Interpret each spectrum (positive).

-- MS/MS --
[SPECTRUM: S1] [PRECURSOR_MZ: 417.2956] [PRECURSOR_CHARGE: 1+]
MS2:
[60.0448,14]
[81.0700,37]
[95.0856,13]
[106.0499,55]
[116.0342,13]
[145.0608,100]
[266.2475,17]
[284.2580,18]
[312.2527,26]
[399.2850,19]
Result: C21H41N2O6+; most likely C21H40N2O6 as [M+H]+. No structure assigned. A better scan would help confirm this. Eluted at 5.0 min.
Candidates for C21H40N2O6 [M+H]+, with the chance of each: CCCCCCCCCCCCCC(O)CC(=O)NCC(=O)NC(CO)C(=O)O (in silico) 0.13; CC(C)CCCCCCCCCCC(O)CC(=O)NCC(=O)NC(CO)C(=O)O (in silico) 0.05; not listed 0.82
Peak formulas, by exact mass: 399.2850: C21H39N2O5+ loss of H2O; 312.2527: C18H34NO3+; 284.2580: C17H34NO2+; 266.2475: C17H32NO+; 145.0608: C5H9N2O3+; 116.0342: C4H6NO3+; 106.0499: C3H8NO3+; 95.0856: C7H11+; 81.0700: C6H9+; 60.0448: C2H6NO+

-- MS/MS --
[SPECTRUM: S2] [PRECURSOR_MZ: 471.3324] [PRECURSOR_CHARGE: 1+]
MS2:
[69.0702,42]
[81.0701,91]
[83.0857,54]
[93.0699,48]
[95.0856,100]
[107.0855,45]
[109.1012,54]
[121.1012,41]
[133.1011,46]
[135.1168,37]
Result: Tentative formulas, best first: C26H47O7+ (score 0.40, explains 100%). Fragments with one fitting formula: 135.1168 C10H15+, 133.1011 C10H13+, 109.1012 C8H13+, 107.0855 C8H11+, 95.0856 C7H11+, 93.0699 C7H9+, 83.0857 C6H11+, 81.0701 C6H9+, 69.0702 C5H9+. Eluted at 4.6 min.

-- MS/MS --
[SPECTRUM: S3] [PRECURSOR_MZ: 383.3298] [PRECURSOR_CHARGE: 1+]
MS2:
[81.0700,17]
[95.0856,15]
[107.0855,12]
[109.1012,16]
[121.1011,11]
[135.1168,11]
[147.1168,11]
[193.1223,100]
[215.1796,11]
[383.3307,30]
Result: Ion formula C27H43O+; adduct and structure open. Eluted at 4.9 min.
Peak formulas, by exact mass: 383.3307: C27H43O+ (precursor); 215.1796: C16H23+; 147.1168: C11H15+; 135.1168: C10H15+; 109.1012: C8H13+; 107.0855: C8H11+; 95.0856: C7H11+; 81.0700: C6H9+

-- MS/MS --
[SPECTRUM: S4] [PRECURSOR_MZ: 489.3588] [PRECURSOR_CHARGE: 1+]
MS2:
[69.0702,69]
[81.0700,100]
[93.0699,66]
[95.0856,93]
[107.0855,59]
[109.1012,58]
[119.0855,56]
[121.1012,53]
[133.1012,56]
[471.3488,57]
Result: Tentative formulas, best first: C30H49O5+ (score 0.73, explains 100%); C27H53O5S+ (score 0.21, explains 100%). If C30H49O5+: assigned ions: 471.3488 C30H47O4+, 133.1012 C10H13+, 119.0855 C9H11+, 109.1012 C8H13+, 107.0855 C8H11+, 95.0856 C7H11+, 93.0699 C7H9+, 81.0700 C6H9+, 69.0702 C5H9+. Losses from the precursor: H2O to 471.3488. Eluted at 5.1 min.

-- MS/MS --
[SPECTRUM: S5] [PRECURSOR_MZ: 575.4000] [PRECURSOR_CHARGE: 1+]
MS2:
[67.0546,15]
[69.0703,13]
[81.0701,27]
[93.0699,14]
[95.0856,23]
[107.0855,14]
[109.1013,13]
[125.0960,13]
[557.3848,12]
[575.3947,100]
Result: Tentative formulas, best first: C31H59O7S+ (score 0.13, explains 100%). Fragments with one fitting formula: 109.1013 C8H13+, 107.0855 C8H11+, 95.0856 C7H11+, 93.0699 C7H9+, 81.0701 C6H9+, 69.0703 C5H9+, 67.0546 C5H7+. Eluted at 5.1 min.

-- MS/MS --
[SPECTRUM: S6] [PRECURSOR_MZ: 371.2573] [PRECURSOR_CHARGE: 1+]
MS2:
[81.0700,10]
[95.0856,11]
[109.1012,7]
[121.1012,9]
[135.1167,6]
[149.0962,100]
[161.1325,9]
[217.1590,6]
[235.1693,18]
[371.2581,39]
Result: [M+H]+ of C24H34O3, probably 3-oxochola-4,6-dien-24-oate, CC(CCC(=O)O)C1CCC2C3C=CC4=CC(=O)CCC4(C)C3CCC12C. Eluted at 5.2 min.
Candidates for C24H34O3 [M+H]+, with the chance of each: 3-oxochola-4,6-dien-24-oate, CC(CCC(=O)O)C1CCC2C3C=CC4=CC(=O)CCC4(C)C3CCC12C 0.86; not listed 0.14
Peak formulas, by exact mass: 371.2581: C24H35O3+ (precursor); 235.1693: C15H23O2+; 217.1590: C15H21O+; 161.1325: C12H17+; 149.0962: C10H13O+; 135.1167: C10H15+; 109.1012: C8H13+; 95.0856: C7H11+; 81.0700: C6H9+

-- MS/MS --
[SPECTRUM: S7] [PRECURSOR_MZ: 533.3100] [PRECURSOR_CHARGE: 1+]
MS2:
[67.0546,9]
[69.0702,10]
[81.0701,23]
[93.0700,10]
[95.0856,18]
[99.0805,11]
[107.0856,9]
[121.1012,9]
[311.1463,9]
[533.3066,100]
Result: C28H46NaO8+; most likely C28H46O8 as [M+Na]+. No structure assigned. Another ion of the same compound would help confirm this. Eluted at 4.7 min.
Peak formulas, by exact mass: 533.3066: C28H46NaO8+ (precursor); 311.1463: C14H24NaO6+; 107.0856: C8H11+; 99.0805: C6H11O+; 95.0856: C7H11+; 93.0700: C7H9+; 81.0701: C6H9+; 69.0702: C5H9+; 67.0546: C5H7+

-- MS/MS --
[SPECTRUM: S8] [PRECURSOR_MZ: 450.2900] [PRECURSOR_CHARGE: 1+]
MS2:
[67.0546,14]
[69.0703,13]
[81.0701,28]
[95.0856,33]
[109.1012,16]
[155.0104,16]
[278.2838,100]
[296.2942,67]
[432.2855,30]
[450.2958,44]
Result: Fragments with one fitting formula: 109.1012 C8H13+, 95.0856 C7H11+, 81.0701 C6H9+, 69.0703 C5H9+, 67.0546 C5H7+. Eluted at 5.1 min.

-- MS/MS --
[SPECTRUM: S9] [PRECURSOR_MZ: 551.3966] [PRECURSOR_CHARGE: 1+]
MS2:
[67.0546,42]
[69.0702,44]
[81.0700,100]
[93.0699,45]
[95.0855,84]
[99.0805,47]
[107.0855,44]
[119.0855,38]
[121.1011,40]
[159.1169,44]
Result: Tentative formulas, best first: C32H55O7+ (score 0.20, explains 100%). Fragments with one fitting formula: 159.1169 C12H15+, 119.0855 C9H11+, 107.0855 C8H11+, 95.0855 C7H11+, 93.0699 C7H9+, 81.0700 C6H9+, 69.0702 C5H9+, 67.0546 C5H7+. Eluted at 4.6 min.

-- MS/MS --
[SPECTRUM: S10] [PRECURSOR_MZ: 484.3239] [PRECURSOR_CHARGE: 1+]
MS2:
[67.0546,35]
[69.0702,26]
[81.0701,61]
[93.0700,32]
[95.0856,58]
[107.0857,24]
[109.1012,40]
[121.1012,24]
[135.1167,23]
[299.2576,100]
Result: Tentative formulas, best first: C26H46NO7+ (score 0.19, explains 100%). Fragments with one fitting formula: 135.1167 C10H15+, 109.1012 C8H13+, 107.0857 C8H11+, 95.0856 C7H11+, 93.0700 C7H9+, 81.0701 C6H9+, 69.0702 C5H9+, 67.0546 C5H7+. Eluted at 4.8 min.

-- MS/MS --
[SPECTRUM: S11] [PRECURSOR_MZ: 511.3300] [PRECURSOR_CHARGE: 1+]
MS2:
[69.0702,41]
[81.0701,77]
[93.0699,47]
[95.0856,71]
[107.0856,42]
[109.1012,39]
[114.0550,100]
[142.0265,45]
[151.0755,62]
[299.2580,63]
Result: Fragments with one fitting formula: 114.0550 C5H8NO2+, 109.1012 C8H13+, 107.0856 C8H11+, 95.0856 C7H11+, 93.0699 C7H9+, 81.0701 C6H9+, 69.0702 C5H9+. Eluted at 4.9 min.

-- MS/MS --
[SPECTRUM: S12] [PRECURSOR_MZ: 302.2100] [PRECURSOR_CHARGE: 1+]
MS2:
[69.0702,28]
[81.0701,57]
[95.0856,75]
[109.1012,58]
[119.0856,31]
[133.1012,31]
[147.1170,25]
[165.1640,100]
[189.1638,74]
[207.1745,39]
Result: Tentative formulas, best first: C19H28NO2+ (score 0.79, explains 92%). If C19H28NO2+: assigned ions: 207.1745 C14H23O+, 189.1638 C14H21+, 165.1640 C12H21+, 147.1170 C11H15+, 133.1012 C10H13+, 119.0856 C9H11+, 109.1012 C8H13+, 95.0856 C7H11+, 81.0701 C6H9+, 69.0702 C5H9+. Eluted at 4.6 min.

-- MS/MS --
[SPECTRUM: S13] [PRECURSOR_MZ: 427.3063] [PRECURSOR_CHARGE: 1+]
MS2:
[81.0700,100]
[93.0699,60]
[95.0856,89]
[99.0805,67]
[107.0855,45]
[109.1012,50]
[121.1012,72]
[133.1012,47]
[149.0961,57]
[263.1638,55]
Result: C24H43O6+; most likely C24H42O6 as [M+H]+. No structure assigned. Eluted at 4.7 min.
Peak formulas, by exact mass: 149.0961: C10H13O+; 133.1012: C10H13+; 109.1012: C8H13+; 107.0855: C8H11+; 99.0805: C6H11O+; 95.0856: C7H11+; 93.0699: C7H9+; 81.0700: C6H9+

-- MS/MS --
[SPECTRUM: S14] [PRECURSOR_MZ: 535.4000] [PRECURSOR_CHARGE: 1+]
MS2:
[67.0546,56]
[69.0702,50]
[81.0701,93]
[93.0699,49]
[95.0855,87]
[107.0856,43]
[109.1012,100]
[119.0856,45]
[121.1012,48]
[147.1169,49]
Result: C32H55O6+; most likely C32H54O6 as [M+H]+. No structure assigned. Eluted at 5.1 min.
Candidates for C32H54O6 [M+H]+, with the chance of each: C=CC=CC(C)C1OC(=O)CCC=CC(C)C(O)CC(O)C=CC(C)C(O)C(C)CC(C)CCC(O)C1C 0.21; C=CC=CC(C)C(O)C(C)C1CCC(C)CC(C)C(O)C(C)C=CC(O)CC(O)C(C)C=CCCC(=O)O1 0.03; not listed 0.76
Peak formulas, by exact mass: 147.1169: C11H15+; 119.0856: C9H11+; 109.1012: C8H13+; 107.0856: C8H11+; 95.0855: C7H11+; 93.0699: C7H9+; 81.0701: C6H9+; 69.0702: C5H9+; 67.0546: C5H7+

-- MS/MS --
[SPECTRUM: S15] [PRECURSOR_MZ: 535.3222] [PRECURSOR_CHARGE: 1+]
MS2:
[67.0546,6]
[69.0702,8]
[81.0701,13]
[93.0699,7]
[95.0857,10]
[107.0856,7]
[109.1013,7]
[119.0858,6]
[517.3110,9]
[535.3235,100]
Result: Tentative composition C28H48NaO8+. Another ion of the same compound would help confirm this. Eluted at 4.6 min.
Peak formulas, by exact mass: 535.3235: C28H48NaO8+ (precursor); 517.3110: C28H46NaO7+ loss of H2O; 119.0858: C9H11+; 109.1013: C8H13+; 107.0856: C8H11+; 95.0857: C7H11+; 93.0699: C7H9+; 81.0701: C6H9+; 69.0702: C5H9+; 67.0546: C5H7+

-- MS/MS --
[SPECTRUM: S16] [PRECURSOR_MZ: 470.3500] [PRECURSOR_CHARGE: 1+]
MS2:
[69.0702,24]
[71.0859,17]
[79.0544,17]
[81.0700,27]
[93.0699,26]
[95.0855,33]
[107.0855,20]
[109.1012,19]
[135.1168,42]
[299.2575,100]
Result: Tentative formulas, best first: C26H48NO6+ (score 0.26, explains 96%). Fragments with one fitting formula: 135.1168 C10H15+, 109.1012 C8H13+, 107.0855 C8H11+, 95.0855 C7H11+, 93.0699 C7H9+, 81.0700 C6H9+, 79.0544 C6H7+, 71.0859 C5H11+, 69.0702 C5H9+. Eluted at 5.0 min.

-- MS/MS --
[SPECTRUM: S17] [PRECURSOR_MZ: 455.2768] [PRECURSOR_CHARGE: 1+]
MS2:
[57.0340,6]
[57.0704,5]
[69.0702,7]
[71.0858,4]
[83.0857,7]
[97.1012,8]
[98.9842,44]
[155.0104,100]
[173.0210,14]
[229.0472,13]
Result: A weak lead: LPG O-15:1, C21H43O8P, [M+H]+. Eluted at 5.0 min.
Peak formulas, by exact mass: 229.0472: C6H14O7P+; 173.0210: C3H10O6P+; 155.0104: C3H8O5P+; 98.9842: H4O4P+; 97.1012: C7H13+; 83.0857: C6H11+; 71.0858: C5H11+; 69.0702: C5H9+; 57.0704: C4H9+; 57.0340: C3H5O+

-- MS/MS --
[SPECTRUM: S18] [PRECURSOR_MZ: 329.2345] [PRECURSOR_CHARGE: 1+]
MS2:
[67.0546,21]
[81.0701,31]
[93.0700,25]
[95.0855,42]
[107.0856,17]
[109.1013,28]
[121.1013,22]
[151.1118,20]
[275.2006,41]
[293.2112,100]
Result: C18H33O5+; most likely C18H32O5 as [M+H]+. No structure assigned. Eluted at 4.6 min.
Peak formulas, by exact mass: 293.2112: C18H29O3+ loss of 2 H2O; 275.2006: C18H27O2+ loss of 3 H2O; 151.1118: C10H15O+; 109.1013: C8H13+; 107.0856: C8H11+; 95.0855: C7H11+; 93.0700: C7H9+; 81.0701: C6H9+; 67.0546: C5H7+

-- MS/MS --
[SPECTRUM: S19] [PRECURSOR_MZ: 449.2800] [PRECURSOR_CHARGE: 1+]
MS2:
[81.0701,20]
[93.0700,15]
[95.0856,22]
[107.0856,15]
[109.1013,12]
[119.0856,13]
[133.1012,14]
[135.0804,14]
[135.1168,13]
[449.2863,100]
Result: Tentative formulas, best first: C28H37N2O3+ (score 0.65, explains 100%). If right, neutral C28H36N2O3, [M+H]+. If C28H37N2O3+: fragment formulas: 135.1168 C10H15+, 135.0804 C9H11O+, 133.1012 C10H13+, 119.0856 C9H11+, 109.1013 C8H13+, 107.0856 C8H11+, 95.0856 C7H11+, 93.0700 C7H9+, 81.0701 C6H9+. Eluted at 5.1 min.

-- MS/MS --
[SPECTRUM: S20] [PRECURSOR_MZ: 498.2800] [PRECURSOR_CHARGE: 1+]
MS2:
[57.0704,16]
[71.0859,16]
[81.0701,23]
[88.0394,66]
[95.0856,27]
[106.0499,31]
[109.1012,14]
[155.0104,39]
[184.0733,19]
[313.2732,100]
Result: Probably LPS 16:0, C22H44NO9P, as [M+H]+. A better scan would help confirm this. Eluted at 5.1 min.
Peak formulas, by exact mass: 313.2732: C19H37O3+; 184.0733: C5H15NO4P+; 155.0104: C3H8O5P+; 109.1012: C8H13+; 106.0499: C3H8NO3+; 95.0856: C7H11+; 88.0394: C3H6NO2+; 81.0701: C6H9+; 71.0859: C5H11+; 57.0704: C4H9+

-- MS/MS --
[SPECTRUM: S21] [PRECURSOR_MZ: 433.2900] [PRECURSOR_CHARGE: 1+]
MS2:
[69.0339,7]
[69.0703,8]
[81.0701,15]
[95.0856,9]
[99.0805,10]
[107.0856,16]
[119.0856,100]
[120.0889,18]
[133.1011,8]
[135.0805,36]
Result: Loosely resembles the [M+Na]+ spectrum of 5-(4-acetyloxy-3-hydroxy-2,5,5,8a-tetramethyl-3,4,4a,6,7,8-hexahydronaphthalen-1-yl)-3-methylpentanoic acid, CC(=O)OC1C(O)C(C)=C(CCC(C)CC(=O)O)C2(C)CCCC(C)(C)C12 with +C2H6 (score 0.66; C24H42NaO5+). Tentative formulas, best first: C21H41N2O7+ (score 0.56, explains 100%). If right, neutral C21H40N2O7, [M+H]+. If C21H41N2O7+: assigned ions: 135.0805 C9H11O+, 133.1011 C10H13+, 119.0856 C9H11+, 107.0856 C8H11+, 99.0805 C6H11O+, 95.0856 C7H11+, 81.0701 C6H9+, 69.0703 C5H9+, 69.0339 C4H5O+. Eluted at 4.8 min.

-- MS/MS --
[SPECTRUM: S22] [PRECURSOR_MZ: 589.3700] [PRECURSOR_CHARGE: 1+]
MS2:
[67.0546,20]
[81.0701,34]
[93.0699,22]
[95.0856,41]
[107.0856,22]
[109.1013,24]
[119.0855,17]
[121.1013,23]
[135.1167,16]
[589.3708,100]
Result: Tentative composition C34H53O8+. The call may need more than this one scan. Eluted at 5.1 min.
Peak formulas, by exact mass: 589.3708: C34H53O8+ (precursor); 135.1167: C10H15+; 119.0855: C9H11+; 109.1013: C8H13+; 107.0856: C8H11+; 95.0856: C7H11+; 93.0699: C7H9+; 81.0701: C6H9+; 67.0546: C5H7+

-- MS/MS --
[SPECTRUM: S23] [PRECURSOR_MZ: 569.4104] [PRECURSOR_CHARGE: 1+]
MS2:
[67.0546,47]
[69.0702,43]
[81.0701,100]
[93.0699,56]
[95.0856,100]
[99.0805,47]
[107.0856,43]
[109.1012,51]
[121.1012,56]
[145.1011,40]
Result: Tentative formulas, best first: C38H53N2O2+ (score 0.09, explains 100%). Fragments with one fitting formula: 145.1011 C11H13+, 109.1012 C8H13+, 107.0856 C8H11+, 95.0856 C7H11+, 93.0699 C7H9+, 81.0701 C6H9+, 69.0702 C5H9+, 67.0546 C5H7+. Eluted at 4.9 min.

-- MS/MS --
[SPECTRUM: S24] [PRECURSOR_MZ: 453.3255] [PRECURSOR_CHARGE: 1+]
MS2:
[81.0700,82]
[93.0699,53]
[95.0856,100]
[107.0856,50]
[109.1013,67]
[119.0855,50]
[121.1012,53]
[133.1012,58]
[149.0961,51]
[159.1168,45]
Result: Tentative formulas, best first: C24H45N4O2S+ (score 0.08, explains 100%). Fragments with one fitting formula: 159.1168 C12H15+, 133.1012 C10H13+, 119.0855 C9H11+, 109.1013 C8H13+, 107.0856 C8H11+, 95.0856 C7H11+, 93.0699 C7H9+, 81.0700 C6H9+. Eluted at 4.6 min.

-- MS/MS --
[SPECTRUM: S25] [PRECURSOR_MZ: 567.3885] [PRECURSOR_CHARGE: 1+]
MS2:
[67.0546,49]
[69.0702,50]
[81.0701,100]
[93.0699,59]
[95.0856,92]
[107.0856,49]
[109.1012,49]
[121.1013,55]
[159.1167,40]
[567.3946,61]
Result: Tentative formulas, best first: C32H55O8+ (score 0.49, explains 100%). Fragments with one fitting formula: 159.1167 C12H15+, 109.1012 C8H13+, 107.0856 C8H11+, 95.0856 C7H11+, 93.0699 C7H9+, 81.0701 C6H9+, 69.0702 C5H9+, 67.0546 C5H7+. Eluted at 5.0 min.

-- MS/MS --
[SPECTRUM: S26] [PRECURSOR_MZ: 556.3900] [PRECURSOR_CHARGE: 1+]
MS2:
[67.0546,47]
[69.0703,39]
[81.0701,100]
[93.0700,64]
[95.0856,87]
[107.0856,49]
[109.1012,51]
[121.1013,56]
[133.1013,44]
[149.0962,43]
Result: Fragments with one fitting formula: 133.1013 C10H13+, 109.1012 C8H13+, 107.0856 C8H11+, 95.0856 C7H11+, 93.0700 C7H9+, 81.0701 C6H9+, 69.0703 C5H9+, 67.0546 C5H7+. Eluted at 4.9 min.

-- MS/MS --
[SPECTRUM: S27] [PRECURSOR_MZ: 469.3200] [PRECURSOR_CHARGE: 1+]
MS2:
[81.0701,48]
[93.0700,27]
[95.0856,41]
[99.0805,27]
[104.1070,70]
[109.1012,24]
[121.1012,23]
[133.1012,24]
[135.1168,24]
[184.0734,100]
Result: Fragments with one fitting formula: 135.1168 C10H15+, 133.1012 C10H13+, 109.1012 C8H13+, 104.1070 C5H14NO+, 95.0856 C7H11+, 93.0700 C7H9+, 81.0701 C6H9+. Eluted at 4.8 min.

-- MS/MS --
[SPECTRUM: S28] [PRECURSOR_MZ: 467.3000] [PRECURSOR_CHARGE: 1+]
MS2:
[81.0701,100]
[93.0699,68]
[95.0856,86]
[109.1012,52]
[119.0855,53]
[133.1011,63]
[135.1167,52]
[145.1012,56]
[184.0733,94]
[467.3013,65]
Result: Tentative formulas, best first: C26H43O7+ (score 0.50, explains 100%). Fragments with one fitting formula: 145.1012 C11H13+, 135.1167 C10H15+, 133.1011 C10H13+, 119.0855 C9H11+, 109.1012 C8H13+, 95.0856 C7H11+, 93.0699 C7H9+, 81.0701 C6H9+. Eluted at 4.8 min.

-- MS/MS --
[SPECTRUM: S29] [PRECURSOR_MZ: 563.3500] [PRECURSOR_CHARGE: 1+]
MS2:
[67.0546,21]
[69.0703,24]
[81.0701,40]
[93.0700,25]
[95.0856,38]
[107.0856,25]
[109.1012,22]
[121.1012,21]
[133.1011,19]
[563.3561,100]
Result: Tentative formulas, best first: C32H52O6P+ (score 0.29, explains 100%). Fragments with one fitting formula: 133.1011 C10H13+, 109.1012 C8H13+, 107.0856 C8H11+, 95.0856 C7H11+, 93.0700 C7H9+, 81.0701 C6H9+, 69.0703 C5H9+, 67.0546 C5H7+. Eluted at 5.1 min.

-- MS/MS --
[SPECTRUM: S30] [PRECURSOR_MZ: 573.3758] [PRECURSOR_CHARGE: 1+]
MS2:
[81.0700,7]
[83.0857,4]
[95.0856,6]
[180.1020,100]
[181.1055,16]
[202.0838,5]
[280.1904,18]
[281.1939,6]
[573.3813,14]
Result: Tentative formulas, best first: C29H53N2O9+ (score 0.57, explains 92%); C30H57N2O4S2+ (score 0.09, explains 100%). If right, neutral C29H52N2O9, [M+H]+. If C29H53N2O9+: fragment formulas: 280.1904 C16H26NO3+, 180.1020 C10H14NO2+, 95.0856 C7H11+, 83.0857 C6H11+, 81.0700 C6H9+. Eluted at 4.8 min.

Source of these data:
Source: Homo sapiens
Acquired on: Q Exactive
Method: C18 positive ESI, Q Exactive
Extract: ethanol-water (9:1)
Clinical group: healthy
Material: feces
Title: Amerindians UrbanizationGradient
Tags: feces, urine, skin, urban
Accession: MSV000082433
